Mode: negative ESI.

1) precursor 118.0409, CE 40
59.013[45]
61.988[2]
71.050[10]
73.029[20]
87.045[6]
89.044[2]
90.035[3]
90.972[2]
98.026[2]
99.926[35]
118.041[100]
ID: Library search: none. No formula scored well. tR 5.4 min.

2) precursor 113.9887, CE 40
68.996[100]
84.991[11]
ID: [M-H]- of C2HF3O2, probably Trifluoroacetic acid, O=C(O)C(F)(F)F. What was isolated is the M+1 isotope of that ion. (p = 0.73). tR 5.4 min.

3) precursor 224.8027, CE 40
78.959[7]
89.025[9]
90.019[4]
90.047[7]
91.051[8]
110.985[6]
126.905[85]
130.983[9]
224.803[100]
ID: Reads as inorganic or metal-containing ion. (p = 0.80). tR 5.4 min.

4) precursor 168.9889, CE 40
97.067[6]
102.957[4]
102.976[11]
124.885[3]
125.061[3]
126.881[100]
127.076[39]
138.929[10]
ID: Reads as inorganic or metal-containing ion. (p = 0.80). tR 5.4 min.

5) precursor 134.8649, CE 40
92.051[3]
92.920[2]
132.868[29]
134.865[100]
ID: Reads as inorganic or metal-containing ion. (p = 0.80). tR 5.4 min.

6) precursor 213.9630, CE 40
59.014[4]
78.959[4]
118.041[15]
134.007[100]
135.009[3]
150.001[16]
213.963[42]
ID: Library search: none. Candidate ion formulas, none certain: C7H4NO3S2- 0.70. Top candidate: [M-H]- of C7H5NO3S2. If C7H4NO3S2-: fragments: 150.001 C7H4NOS-, 134.007 C7H4NS-. Mass differences fit SO3 to 134.007. tR 5.4 min.

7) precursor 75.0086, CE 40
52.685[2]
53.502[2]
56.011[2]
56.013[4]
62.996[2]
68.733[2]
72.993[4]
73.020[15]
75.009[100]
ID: Ion formula probably C2H3O3-. tR 5.4 min.

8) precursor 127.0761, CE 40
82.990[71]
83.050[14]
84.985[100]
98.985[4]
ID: C7H11O2-; most likely C7H12O2 as [M-H]-. No structure assigned. The spectrum may be mixed. tR 5.4 min.

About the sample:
Source: Caenorhabditis elegans
Fraction: 4-4.5 min
Method: negative mode
Treatment: heat shock
Sample: fractionation: fraction 4-4.5 min
Data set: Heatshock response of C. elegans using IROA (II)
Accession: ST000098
